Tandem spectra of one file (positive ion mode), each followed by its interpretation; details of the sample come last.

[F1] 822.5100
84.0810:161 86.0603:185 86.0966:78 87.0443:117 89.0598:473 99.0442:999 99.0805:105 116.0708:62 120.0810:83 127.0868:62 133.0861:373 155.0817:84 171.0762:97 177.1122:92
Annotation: Peaks explained: 133.0861 C6H13O3+, 99.0442 C5H7O2+, 89.0598 C4H9O2+. Best ion formula, uncertain: C37H76NO18+. Confidence 0.59. Observed at 7.1 min.

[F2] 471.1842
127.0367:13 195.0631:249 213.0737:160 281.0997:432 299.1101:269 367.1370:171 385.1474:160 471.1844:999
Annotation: Assigned ions: 385.1474 C16H26NaO9+, 367.1370 C16H24NaO8+, 299.1101 C12H20NaO7+, 281.0997 C12H18NaO6+, 213.0737 C8H14NaO5+, 195.0631 C8H12NaO4+. Likely CC(O)CC(=O)OC(C)CC(=O)OC(C)CC(=O)OC(C)CC(=O)OC(C)CC(=O)O (C20H32O11, [M+Na]+). Class: Carboxylic acids and derivatives. Confidence 0.78. Observed at 7.2 min.
Possible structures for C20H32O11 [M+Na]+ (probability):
CC(O)CC(=O)OC(C)CC(=O)OC(C)CC(=O)OC(C)CC(=O)OC(C)CC(=O)O: 78%
not listed: 22%

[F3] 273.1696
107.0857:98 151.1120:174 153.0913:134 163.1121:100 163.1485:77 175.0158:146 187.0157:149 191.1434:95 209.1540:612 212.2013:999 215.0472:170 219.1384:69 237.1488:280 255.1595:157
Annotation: C14H25O5+; most likely C14H24O5 as [M+H]+. No structure assigned. Some main peaks are unassigned, so the spectrum may be mixed. Observed at 7.3 min.

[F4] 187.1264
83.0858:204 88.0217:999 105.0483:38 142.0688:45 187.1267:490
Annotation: Likely 3-cyclohexyl-1,1-dimethylthiourea, CN(C)C(=S)NC1CCCCC1 (C9H18N2S, [M+H]+). Confidence 0.76. Observed at 7.3 min.
Possible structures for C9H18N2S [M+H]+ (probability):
3-cyclohexyl-1,1-dimethylthiourea, CN(C)C(=S)NC1CCCCC1: 76%
not listed: 24%

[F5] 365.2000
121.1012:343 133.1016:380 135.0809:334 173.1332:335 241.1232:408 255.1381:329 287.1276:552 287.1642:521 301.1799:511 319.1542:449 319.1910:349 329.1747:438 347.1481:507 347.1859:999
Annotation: Reads as calcium adduct ion (CaC16H36NO3Cl+). This scan alone may not settle the call. Confidence 0.68. Observed at 7.3 min.

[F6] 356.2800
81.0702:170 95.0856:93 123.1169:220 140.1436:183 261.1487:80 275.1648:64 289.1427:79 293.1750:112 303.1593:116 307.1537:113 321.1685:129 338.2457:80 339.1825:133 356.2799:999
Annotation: C20H38NO4+; most likely C20H37NO4 as [M+H]+. No structure assigned. Observed at 7.6 min.

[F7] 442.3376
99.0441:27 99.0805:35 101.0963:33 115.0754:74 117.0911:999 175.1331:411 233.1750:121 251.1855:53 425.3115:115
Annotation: Likely PPG (7), CC(O)COC(C)COC(C)COC(C)COC(C)COC(C)COC(C)CO (C21H44O8, [M+NH4]+). Class: Organooxygen compounds. Confidence 0.76. Observed at 7.0 min.
Possible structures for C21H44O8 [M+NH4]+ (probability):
PPG (7), CC(O)COC(C)COC(C)COC(C)COC(C)COC(C)COC(C)CO: 76%
CC(O)COCC(C)OCC(C)OCC(C)OCC(C)OCC(C)OCC(C)O: 4%
not listed: 20%

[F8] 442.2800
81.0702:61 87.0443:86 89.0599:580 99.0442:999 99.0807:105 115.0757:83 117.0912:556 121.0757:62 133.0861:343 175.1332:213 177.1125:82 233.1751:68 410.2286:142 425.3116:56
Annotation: Formula candidates: C23H40NO7+ (81% of fragment height). Under C23H40NO7+: fragment formulas: 117.0912 C6H13O2+, 99.0442 C5H7O2+, 89.0599 C4H9O2+. Observed at 7.1 min.

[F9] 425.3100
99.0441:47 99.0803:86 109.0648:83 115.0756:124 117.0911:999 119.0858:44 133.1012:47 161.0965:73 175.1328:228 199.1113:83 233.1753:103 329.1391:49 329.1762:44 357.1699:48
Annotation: Likely PPG (7), CC(O)COC(C)COC(C)COC(C)COC(C)COC(C)COC(C)CO or a close isomer (C21H44O8, [M+H]+). Class: Organooxygen compounds. Confidence 0.77. Observed at 7.0 min.
Possible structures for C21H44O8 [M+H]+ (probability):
PPG (7), CC(O)COC(C)COC(C)COC(C)COC(C)COC(C)COC(C)CO: 28%
CC(O)COCC(C)OCC(C)OCC(C)OCC(C)OCC(C)OCC(C)O: 5%
OCCCOCCCOCCCOCCCOCCCOCCCOCCCO: 4%
not listed: 63%

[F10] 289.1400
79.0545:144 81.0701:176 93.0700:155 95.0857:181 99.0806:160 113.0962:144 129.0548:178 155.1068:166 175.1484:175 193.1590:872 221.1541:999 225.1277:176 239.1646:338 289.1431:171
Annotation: Best ion formula, uncertain: C15H22NaO4+. Another ion of the same compound would help confirm this. Confidence 0.83. Observed at 7.2 min.

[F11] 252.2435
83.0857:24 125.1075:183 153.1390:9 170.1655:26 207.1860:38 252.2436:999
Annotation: [M+H]+ of C15H29N3; best candidate, uncertain: 2,3-dicyclohexyl-1,1-dimethylguanidine, CN(C)C(=NC1CCCCC1)NC1CCCCC1. Confidence 0.51. Observed at 7.5 min.
Possible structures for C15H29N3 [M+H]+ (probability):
2,3-dicyclohexyl-1,1-dimethylguanidine, CN(C)C(=NC1CCCCC1)NC1CCCCC1: 51%
not listed: 49%

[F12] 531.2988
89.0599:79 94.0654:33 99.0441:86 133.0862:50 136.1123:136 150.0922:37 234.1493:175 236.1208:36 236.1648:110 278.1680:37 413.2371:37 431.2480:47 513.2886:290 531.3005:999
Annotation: Mass differences fit H2O to 513.2886. Low-mass fragments fit 136.1123 C9H14N+, 133.0862 C6H13O3+, 99.0441 C5H7O2+, 94.0654 C6H8N+, 89.0599 C4H9O2+. Often a marker: 133.0862 (polyethylene glycol unit), 89.0599 (polyethylene glycol unit); isomers are possible. Observed at 7.3 min.

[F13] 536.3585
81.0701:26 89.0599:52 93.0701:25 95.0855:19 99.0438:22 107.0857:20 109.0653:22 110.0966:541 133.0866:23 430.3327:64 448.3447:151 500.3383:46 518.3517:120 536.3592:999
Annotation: Fragments: 430.3327 C27H44NO3+, 110.0966 C7H12N+. C30H50NO7+; most likely C30H49NO7 as [M+H]+. No structure assigned. Confidence 0.73. Observed at 7.4 min.

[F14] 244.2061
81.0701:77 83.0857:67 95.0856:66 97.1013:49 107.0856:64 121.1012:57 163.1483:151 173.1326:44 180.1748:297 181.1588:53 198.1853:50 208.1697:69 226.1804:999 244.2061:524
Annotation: Low-mass fragments fit 163.1483 C12H19+, 121.1012 C9H13+, 107.0856 C8H11+, 95.0856 C7H11+, 83.0857 C6H11+, 81.0701 C6H9+. Observed at 7.3 min.

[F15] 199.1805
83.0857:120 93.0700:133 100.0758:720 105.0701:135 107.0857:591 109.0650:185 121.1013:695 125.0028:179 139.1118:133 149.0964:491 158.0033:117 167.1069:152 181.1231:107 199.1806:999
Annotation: Peaks explained: 121.1013 C9H13+, 109.0650 C7H9O+, 107.0857 C8H11+, 100.0758 C5H10NO+. C11H23N2O+; most likely C11H22N2O as [M+H]+. No structure assigned. Confidence 0.87. Observed at 7.5 min.

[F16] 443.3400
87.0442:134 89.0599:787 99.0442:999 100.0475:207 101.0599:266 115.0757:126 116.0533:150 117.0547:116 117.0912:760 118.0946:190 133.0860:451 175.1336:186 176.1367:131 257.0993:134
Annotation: Best ion formula, uncertain: C21H48NO8+. The selected precursor is its M+1 isotope peak. Confidence 0.59. Observed at 7.1 min.

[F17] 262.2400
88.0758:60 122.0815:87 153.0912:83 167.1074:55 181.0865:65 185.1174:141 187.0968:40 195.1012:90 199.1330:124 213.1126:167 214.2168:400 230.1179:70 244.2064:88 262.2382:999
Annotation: No confident match or formula. Observed at 7.4 min.

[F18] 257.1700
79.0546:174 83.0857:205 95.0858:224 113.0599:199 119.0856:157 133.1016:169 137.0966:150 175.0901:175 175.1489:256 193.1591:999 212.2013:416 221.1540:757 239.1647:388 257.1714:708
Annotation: Low-mass fragments fit 137.0966 C9H13O+, 95.0858 C7H11+, 83.0857 C6H11+, 79.0546 C6H7+. Observed at 7.2 min.

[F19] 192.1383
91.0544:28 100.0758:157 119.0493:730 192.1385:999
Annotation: Main product ions: 119.0493 C8H7O+, 100.0758 C5H10NO+. [M+H]+ of C12H17NO; best candidate, uncertain: DEET, CCN(CC)C(=O)c1cccc(C)c1. Class: Benzene and substituted derivatives. Confidence 0.52. Observed at 7.4 min.
Possible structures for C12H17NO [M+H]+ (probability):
DEET, CCN(CC)C(=O)c1cccc(C)c1: 52%
not listed: 48%

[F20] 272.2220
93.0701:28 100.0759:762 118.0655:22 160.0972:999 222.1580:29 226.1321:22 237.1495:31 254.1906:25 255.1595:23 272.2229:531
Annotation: C15H30NO3+; most likely C15H29NO3 as [M+H]+. No structure assigned. This scan alone may not settle the call. Confidence 0.87. Observed at 7.2 min.

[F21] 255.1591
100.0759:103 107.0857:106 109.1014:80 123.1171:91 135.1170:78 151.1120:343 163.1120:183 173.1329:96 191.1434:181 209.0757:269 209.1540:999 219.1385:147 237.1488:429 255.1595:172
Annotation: C14H23O4+; most likely C14H22O4 as [M+H]+. No structure assigned. Confidence 0.88. Observed at 7.3 min.

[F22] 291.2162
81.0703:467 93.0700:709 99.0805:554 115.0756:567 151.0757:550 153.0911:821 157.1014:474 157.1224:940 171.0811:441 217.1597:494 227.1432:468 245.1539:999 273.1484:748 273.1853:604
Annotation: Best ion formula, uncertain: C15H31O5+. This scan alone may not settle the call. Confidence 0.82. Observed at 7.4 min.

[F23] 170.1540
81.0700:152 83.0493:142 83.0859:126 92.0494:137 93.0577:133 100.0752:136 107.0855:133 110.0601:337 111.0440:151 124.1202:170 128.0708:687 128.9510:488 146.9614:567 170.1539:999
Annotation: C10H20NO+; most likely C10H19NO as [M+H]+. No structure assigned. Observed at 7.4 min.

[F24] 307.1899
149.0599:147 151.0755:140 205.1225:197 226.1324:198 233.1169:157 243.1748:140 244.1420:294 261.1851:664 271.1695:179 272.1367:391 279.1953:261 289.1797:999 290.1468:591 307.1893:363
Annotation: Composition C18H27O4+; not identified further. This scan alone may not settle the call. Confidence 0.96. Observed at 7.5 min.

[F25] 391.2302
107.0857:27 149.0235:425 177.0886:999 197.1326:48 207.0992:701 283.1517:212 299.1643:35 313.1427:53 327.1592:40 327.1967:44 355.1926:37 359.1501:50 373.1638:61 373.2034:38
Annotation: Likely Hexa(methoxymethyl)melamine, COCN(COC)c1nc(N(COC)COC)nc(N(COC)COC)n1 (C15H30N6O6, [M+H]+). Class: Organonitrogen compounds. Confidence 0.76. Observed at 7.1 min.
Possible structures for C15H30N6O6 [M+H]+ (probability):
Hexa(methoxymethyl)melamine, COCN(COC)c1nc(N(COC)COC)nc(N(COC)COC)n1: 76%
not listed: 24%

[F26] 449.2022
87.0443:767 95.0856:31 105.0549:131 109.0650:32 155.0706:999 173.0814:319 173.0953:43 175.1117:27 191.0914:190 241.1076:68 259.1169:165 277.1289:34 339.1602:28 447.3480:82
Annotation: Fragment formulas: 259.1169 C12H19O6+, 191.0914 C8H15O5+, 173.0814 C8H13O4+, 155.0706 C8H11O3+, 105.0549 C4H9O3+, 87.0443 C4H7O2+. [M+H]+ of C20H32O11; best candidate, uncertain: CC(O)CC(=O)OC(C)CC(=O)OC(C)CC(=O)OC(C)CC(=O)OC(C)CC(=O)O. Class: Carboxylic acids and derivatives. Confidence 0.50. Observed at 7.2 min.
Possible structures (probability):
CC(O)CC(=O)OC(C)CC(=O)OC(C)CC(=O)OC(C)CC(=O)OC(C)CC(=O)O as [M+H]+: 50%
CC(O)CC(=O)OC(C)CC(=O)OCC(OC(=O)CC(C)OC(=O)CC(C)O)C(O)CO as [M+H-H2O]+: 6%
CC(O)CC(=O)OC(C)CC(=O)OCC(O)C(O)COC(=O)CC(C)OC(=O)CC(C)O as [M+H-H2O]+: 5%
CC(O)CC(=O)OC(C)CC(=O)OC(CO)C(CO)OC(=O)CC(C)OC(=O)CC(C)O as [M+H-H2O]+: 5%
CC(O)CC(=O)OCC(OC(=O)CC(C)O)C(COC(=O)CC(C)O)OC(=O)CC(C)O as [M+H-H2O]+: 4%
not listed: 30%

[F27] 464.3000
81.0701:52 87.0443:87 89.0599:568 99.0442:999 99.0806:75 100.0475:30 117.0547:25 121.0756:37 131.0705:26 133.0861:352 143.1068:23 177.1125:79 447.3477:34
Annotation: Formula candidates: C26H42NO6+ (80% of fragment height). Low-mass fragments fit 133.0861 C6H13O3+, 99.0806 C6H11O+, 99.0442 C5H7O2+, 89.0599 C4H9O2+, 87.0443 C4H7O2+, 81.0701 C6H9+. Often a marker: 133.0861 (polyethylene glycol unit), 89.0599 (polyethylene glycol unit); isomers are possible. Observed at 7.2 min.

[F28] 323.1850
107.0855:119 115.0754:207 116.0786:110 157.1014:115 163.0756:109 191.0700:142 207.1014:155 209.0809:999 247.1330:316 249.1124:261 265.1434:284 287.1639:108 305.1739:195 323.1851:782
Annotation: C18H27O5+; most likely C18H26O5 as [M+H]+. No structure assigned. Confidence 0.88. Observed at 7.0 min.

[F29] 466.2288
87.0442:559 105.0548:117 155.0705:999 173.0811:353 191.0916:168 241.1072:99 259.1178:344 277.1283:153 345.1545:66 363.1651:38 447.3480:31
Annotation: Fragment formulas: 259.1178 C12H19O6+, 173.0811 C8H13O4+, 155.0705 C8H11O3+, 87.0442 C4H7O2+. Likely CC(O)CC(=O)OC(C)CC(=O)OC(C)CC(=O)OC(C)CC(=O)OC(C)CC(=O)O (C20H32O11, [M+NH4]+). Confidence 0.74. Observed at 7.2 min.
Possible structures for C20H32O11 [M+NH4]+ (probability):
CC(O)CC(=O)OC(C)CC(=O)OC(C)CC(=O)OC(C)CC(=O)OC(C)CC(=O)O: 74%
not listed: 26%

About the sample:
Source given for the study: environmental samples
Acquired on: Q Exactive
Run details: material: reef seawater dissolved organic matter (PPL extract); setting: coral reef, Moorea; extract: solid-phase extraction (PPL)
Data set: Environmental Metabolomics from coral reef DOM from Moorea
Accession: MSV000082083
